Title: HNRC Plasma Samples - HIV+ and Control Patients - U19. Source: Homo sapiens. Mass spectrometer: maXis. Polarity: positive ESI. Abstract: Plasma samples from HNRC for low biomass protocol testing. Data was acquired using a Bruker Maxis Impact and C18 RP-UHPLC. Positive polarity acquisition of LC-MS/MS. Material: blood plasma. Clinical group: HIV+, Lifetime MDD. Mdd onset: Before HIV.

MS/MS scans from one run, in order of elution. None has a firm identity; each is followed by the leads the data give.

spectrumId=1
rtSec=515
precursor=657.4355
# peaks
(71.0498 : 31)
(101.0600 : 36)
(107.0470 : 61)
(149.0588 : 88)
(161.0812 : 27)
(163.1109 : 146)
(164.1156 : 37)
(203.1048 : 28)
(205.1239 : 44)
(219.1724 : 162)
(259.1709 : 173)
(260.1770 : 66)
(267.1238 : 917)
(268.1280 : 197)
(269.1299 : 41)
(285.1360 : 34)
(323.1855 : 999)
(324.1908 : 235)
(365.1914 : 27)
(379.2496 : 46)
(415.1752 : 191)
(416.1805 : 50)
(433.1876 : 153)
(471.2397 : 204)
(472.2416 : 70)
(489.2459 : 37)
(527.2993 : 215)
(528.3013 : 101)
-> Tentatively CC(C)(C)c1cc(CCC(=O)OCC(CO)(CO)COC(=O)CCc2cc(C(C)(C)C)c(O)c(C(C)(C)C)c2)cc(C(C)(C)C)c1O (C39H60O8, [M+H]+).

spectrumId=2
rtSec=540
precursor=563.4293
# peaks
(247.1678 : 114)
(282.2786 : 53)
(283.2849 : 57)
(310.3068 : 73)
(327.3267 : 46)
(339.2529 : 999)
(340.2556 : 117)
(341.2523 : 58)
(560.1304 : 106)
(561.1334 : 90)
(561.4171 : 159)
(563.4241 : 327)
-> Ion C32H60NaO6+, likely [M+Na]+ of C32H60O6; structure open. This scan alone may not settle the call. Confidence 0.72.
Peak assignments: 247.1678 = C14H24NaO2+ | 327.3267 = C21H43O2+ | 339.2529 = C20H35O4+

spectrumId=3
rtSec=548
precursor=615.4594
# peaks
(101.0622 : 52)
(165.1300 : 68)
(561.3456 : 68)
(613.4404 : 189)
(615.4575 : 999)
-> Ion formula probably C36H64NaO6+. This scan alone may not settle the call.

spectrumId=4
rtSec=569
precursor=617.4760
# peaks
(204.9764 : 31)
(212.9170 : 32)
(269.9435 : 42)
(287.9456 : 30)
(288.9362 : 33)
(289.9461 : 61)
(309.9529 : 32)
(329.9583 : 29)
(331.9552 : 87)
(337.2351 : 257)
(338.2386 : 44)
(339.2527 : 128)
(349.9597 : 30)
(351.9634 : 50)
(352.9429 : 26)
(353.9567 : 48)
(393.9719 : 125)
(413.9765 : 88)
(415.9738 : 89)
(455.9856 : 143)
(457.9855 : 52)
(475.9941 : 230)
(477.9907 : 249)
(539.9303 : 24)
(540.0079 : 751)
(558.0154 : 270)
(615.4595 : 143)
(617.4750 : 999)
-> Ion formula probably C36H66NaO6+. This scan alone may not settle the call. Some main peaks are unassigned, so the spectrum may be mixed.

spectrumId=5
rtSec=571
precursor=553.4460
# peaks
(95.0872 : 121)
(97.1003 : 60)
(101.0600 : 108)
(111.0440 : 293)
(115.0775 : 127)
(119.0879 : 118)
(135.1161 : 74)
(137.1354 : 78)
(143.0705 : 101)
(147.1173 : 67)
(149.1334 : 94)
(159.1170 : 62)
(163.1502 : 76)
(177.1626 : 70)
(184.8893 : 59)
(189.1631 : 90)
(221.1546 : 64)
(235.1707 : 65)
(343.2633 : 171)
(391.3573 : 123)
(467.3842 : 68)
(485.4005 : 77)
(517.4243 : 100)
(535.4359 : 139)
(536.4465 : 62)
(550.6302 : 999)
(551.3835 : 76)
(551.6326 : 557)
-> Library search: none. Formula: undetermined. Losses from the precursor: H2O to 535.4359. By mass alone: 159.1170 C12H15+, 147.1173 C11H15+, 143.0705 C7H11O3+, 111.0440 C6H7O2+, 101.0600 C5H9O2+.

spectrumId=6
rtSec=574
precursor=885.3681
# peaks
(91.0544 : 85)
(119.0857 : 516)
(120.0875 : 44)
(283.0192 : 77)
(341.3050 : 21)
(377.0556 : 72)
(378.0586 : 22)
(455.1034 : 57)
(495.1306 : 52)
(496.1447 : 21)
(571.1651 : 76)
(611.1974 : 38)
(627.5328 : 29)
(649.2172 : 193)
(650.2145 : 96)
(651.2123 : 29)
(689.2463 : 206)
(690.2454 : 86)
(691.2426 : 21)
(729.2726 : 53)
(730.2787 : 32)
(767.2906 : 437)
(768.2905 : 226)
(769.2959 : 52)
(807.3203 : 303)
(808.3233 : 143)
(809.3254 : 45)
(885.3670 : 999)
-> Tentatively CC(C)(c1ccccc1)c1ccc(OP2(=O)OCC3(CO2)COP(=O)(Oc2ccc(C(C)(C)c4ccccc4)cc2C(C)(C)c2ccccc2)OC3)c(C(C)(C)c2ccccc2)c1 (C53H58O8P2, [M+H]+). Confidence 0.55.
Peak assignments: 91.0544 = C7H7+ | 119.0857 = C9H11+ | 341.3050 = C21H41O3+ | 377.0556 = C14H19O8P2+ | 650.2145 = C42H36O3P2+• | 689.2463 = C45H38O5P+ | 690.2454 = C45H40O3P2+• | 729.2726 = C41H47O8P2+ | 768.2905 = C51H46O3P2+• | 807.3203 = C47H53O8P2+ (loss of C6H6) | 885.3670 = C53H59O8P2+ precursor
Chance of each structure for C53H58O8P2 [M+H]+: CC(C)(c1ccccc1)c1ccc(OP2(=O)OCC3(CO2)COP(=O)(Oc2ccc(C(C)(C)c4ccccc4)cc2C(C)(C)c2ccccc2)OC3)c(C(C)(C)c2ccccc2)c1: 0.55 | other: 0.45

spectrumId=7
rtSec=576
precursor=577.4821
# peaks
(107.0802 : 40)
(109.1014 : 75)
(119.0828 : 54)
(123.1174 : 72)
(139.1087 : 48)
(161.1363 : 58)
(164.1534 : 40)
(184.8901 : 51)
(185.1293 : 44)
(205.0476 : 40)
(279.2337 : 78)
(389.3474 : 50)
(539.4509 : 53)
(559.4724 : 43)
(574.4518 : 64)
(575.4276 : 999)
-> Ion formula probably C36H65O5+. This scan alone may not settle the call. Some main peaks are unassigned, so the spectrum may be mixed.

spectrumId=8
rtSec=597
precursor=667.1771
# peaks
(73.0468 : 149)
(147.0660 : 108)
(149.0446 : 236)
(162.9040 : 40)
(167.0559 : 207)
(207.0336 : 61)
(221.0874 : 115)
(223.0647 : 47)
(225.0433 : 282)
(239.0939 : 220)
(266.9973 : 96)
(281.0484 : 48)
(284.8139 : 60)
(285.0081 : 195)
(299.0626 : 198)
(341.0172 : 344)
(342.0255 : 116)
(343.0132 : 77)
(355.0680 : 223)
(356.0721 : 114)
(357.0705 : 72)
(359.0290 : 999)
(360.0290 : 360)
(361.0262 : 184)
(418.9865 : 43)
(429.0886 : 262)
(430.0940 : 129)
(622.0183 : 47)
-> Likely siloxane background ion. Confidence 0.95.

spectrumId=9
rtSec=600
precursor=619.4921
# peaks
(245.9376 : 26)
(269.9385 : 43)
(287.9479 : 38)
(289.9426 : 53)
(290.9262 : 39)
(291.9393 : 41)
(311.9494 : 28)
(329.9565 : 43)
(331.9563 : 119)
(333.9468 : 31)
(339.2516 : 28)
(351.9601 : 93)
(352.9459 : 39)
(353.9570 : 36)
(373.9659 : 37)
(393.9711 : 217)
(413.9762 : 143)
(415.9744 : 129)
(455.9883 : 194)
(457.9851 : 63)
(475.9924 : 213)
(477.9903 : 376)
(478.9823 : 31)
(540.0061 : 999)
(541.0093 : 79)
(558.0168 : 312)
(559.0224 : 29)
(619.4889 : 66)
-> Ion formula probably C36H68NaO6+. Another ion of the same compound would help confirm this. Some main peaks are unassigned, so the spectrum may be mixed.

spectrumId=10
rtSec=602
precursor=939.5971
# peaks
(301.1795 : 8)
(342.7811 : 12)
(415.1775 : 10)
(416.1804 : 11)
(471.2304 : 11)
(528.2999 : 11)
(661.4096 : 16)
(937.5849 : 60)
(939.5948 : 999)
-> Ion formula probably C49H89NaO13P+. This scan alone may not settle the call.

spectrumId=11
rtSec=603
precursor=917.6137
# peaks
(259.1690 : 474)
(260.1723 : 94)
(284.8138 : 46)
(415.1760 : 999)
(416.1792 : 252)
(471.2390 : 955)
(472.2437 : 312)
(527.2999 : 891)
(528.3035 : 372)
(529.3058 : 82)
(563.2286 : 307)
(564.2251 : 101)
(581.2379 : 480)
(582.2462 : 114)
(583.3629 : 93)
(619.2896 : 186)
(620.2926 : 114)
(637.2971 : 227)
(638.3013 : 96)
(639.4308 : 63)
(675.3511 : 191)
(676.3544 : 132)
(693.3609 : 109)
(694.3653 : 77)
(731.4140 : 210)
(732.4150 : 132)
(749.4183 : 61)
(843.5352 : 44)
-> Likely CC(C)(C)c1cc(CCC(=O)OCC(CO)(COC(=O)CCc2cc(C(C)(C)C)c(O)c(C(C)(C)C)c2)COC(=O)CCc2cc(C(C)(C)C)c(O)c(C(C)(C)C)c2)cc(C(C)(C)C)c1O (C56H84O10, [M+H]+). Confidence 0.72.
Peak assignments: 259.1690 = C17H23O2+ | 415.1760 = C23H27O7+ | 471.2390 = C27H35O7+ | 527.2999 = C31H43O7+ | 563.2286 = C32H35O9+ | 581.2379 = C32H37O10+ | 582.2462 = C32H38O10+• | 583.3629 = C35H51O7+ | 619.2896 = C36H43O9+ | 675.3511 = C40H51O9+ | 731.4140 = C44H59O9+
Chance of each structure for C56H84O10 [M+H]+: CC(C)(C)c1cc(CCC(=O)OCC(CO)(COC(=O)CCc2cc(C(C)(C)C)c(O)c(C(C)(C)C)c2)COC(=O)CCc2cc(C(C)(C)C)c(O)c(C(C)(C)C)c2)cc(C(C)(C)C)c1O: 0.72 | other: 0.28

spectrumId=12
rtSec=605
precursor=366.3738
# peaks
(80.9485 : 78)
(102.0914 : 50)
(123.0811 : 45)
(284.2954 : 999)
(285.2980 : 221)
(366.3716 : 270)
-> [M+H]+ of C24H47NO; a weak lead is N-cyclohexyloctadecanamide, CCCCCCCCCCCCCCCCCC(=O)NC1CCCCC1 or something close to it. Confidence 0.65.
Peak assignments: 102.0914 = C5H12NO+ | 123.0811 = C8H11O+ | 284.2954 = C18H38NO+ (loss of C6H10) | 366.3716 = C24H48NO+ precursor
Chance of each structure for C24H47NO [M+H]+: N-cyclohexyloctadecanamide, CCCCCCCCCCCCCCCCCC(=O)NC1CCCCC1: 0.65 | other: 0.35

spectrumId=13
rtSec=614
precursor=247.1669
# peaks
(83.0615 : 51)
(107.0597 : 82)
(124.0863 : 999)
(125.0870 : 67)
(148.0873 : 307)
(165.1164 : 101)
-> Ion formula probably C12H19N6+. Confidence 0.74.
Peak assignments: 107.0597 = C6H7N2+ | 124.0863 = C6H10N3+ | 148.0873 = C8H10N3+ (loss of C4H9N3)

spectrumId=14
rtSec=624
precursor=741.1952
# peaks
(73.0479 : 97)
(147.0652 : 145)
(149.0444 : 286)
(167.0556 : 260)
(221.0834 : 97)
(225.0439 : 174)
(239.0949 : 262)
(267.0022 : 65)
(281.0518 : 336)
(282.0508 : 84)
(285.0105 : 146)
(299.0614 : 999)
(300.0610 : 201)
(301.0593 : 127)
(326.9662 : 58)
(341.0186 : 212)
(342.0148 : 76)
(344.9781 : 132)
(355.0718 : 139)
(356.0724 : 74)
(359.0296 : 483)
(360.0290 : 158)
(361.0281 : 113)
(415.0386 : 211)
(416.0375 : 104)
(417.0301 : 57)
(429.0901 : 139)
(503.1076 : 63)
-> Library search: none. Formula: undetermined. By mass alone: 149.0444 C5H9O5+, 147.0652 C6H11O4+.

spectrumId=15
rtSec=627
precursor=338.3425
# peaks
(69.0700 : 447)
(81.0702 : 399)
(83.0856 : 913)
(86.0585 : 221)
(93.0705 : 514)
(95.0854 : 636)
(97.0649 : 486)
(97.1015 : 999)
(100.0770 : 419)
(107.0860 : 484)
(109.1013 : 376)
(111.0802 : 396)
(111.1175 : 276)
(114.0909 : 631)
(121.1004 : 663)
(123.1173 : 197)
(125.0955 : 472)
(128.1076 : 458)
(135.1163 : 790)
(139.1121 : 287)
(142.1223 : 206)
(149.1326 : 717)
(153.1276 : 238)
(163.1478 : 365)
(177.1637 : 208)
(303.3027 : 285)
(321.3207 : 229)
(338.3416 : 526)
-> Ion C22H44NO+, likely [M+H]+ of C22H43NO; structure open. Likely class: Fatty Acyls. Confidence 0.96.
Peak assignments: 69.0700 = C5H9+ | 81.0702 = C6H9+ | 83.0856 = C6H11+ | 93.0705 = C7H9+ | 95.0854 = C7H11+ | 97.0649 = C6H9O+ | 97.1015 = C7H13+ | 107.0860 = C8H11+ | 109.1013 = C8H13+ | 111.0802 = C7H11O+ | 111.1175 = C8H15+ | 114.0909 = C6H12NO+ | 121.1004 = C9H13+ | 123.1173 = C9H15+ | 125.0955 = C8H13O+ | 128.1076 = C7H14NO+ | 135.1163 = C10H15+ | 139.1121 = C9H15O+ | 142.1223 = C8H16NO+ | 149.1326 = C11H17+ | 153.1276 = C10H17O+ | 163.1478 = C12H19+ | 177.1637 = C13H21+ | 338.3416 = C22H44NO+ precursor

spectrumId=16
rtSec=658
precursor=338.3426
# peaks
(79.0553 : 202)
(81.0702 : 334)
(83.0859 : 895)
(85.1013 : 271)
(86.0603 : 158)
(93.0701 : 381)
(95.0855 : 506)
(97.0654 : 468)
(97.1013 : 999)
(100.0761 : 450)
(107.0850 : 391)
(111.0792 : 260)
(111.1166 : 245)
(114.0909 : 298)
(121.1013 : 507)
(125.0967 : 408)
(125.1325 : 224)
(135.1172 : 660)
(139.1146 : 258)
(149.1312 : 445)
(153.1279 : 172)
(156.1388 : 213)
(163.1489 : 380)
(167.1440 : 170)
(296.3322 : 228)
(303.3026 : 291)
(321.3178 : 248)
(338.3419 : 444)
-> Ion C22H44NO+, likely [M+H]+ of C22H43NO; structure open. Confidence 0.95.
Peak assignments: 81.0702 = C6H9+ | 83.0859 = C6H11+ | 85.1013 = C6H13+ | 86.0603 = C4H8NO+ | 93.0701 = C7H9+ | 95.0855 = C7H11+ | 97.0654 = C6H9O+ | 97.1013 = C7H13+ | 100.0761 = C5H10NO+ | 107.0850 = C8H11+ | 111.1166 = C8H15+ | 114.0909 = C6H12NO+ | 121.1013 = C9H13+ | 125.0967 = C8H13O+ | 125.1325 = C9H17+ | 135.1172 = C10H15+ | 153.1279 = C10H17O+ | 156.1388 = C9H18NO+ | 163.1489 = C12H19+ | 167.1440 = C11H19O+ | 296.3322 = C20H42N+ (loss of C2H2O) | 338.3419 = C22H44NO+ precursor

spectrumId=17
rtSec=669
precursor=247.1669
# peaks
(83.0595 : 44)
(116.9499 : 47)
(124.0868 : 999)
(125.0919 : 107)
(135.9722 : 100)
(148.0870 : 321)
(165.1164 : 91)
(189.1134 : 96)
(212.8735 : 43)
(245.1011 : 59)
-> Ion formula probably C12H19N6+. Confidence 0.74.
Peak assignments: 83.0595 = C4H7N2+ | 124.0868 = C6H10N3+ | 148.0870 = C8H10N3+ (loss of C4H9N3) | 189.1134 = C10H13N4+ (loss of C2H6N2)

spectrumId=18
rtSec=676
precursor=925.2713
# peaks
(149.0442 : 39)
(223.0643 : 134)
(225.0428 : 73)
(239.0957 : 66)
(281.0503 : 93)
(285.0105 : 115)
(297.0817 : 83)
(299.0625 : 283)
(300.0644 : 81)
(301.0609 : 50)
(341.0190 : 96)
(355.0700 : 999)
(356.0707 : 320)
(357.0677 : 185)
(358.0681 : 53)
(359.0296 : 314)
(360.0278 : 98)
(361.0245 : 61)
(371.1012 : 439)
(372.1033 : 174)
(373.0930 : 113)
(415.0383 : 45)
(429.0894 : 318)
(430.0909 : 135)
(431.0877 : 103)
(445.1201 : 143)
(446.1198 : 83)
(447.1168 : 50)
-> Likely siloxane background ion. Confidence 0.95.

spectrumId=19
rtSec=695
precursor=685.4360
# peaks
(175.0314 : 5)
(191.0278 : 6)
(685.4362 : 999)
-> Ion formula C42H63NaO4P+; adduct and structure open. Another ion of the same compound would help confirm this.
